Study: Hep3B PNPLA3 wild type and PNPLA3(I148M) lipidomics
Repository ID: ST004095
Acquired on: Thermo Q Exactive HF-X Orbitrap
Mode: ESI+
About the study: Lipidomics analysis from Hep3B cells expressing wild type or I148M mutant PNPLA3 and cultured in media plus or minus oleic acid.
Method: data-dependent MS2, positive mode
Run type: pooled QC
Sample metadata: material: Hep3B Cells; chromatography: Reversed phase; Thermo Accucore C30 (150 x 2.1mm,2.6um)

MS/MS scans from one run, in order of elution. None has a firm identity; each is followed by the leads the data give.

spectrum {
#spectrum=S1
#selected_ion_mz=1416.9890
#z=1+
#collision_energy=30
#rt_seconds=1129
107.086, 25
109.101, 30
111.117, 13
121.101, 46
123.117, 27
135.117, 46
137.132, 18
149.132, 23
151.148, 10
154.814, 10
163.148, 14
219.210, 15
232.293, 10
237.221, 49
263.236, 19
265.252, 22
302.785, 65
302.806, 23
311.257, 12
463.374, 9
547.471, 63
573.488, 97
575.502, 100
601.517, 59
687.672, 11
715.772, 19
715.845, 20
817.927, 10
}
Tentative composition C77H144NO17P2+. Much of the strong signal is not assigned to this ion.

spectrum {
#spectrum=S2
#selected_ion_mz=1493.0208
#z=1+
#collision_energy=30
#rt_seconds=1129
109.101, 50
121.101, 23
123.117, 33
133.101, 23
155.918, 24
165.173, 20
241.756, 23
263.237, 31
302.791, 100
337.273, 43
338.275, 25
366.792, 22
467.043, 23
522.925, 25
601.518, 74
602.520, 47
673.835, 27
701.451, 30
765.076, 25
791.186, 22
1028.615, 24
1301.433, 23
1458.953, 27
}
Tentative composition C83H148NO17P2+. Much of the strong signal is not assigned to this ion.

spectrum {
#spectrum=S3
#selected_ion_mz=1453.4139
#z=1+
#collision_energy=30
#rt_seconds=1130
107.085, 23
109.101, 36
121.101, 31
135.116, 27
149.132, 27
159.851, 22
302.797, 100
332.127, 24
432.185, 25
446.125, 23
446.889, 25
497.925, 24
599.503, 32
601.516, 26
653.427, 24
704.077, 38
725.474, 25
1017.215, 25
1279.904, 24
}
Unknown.
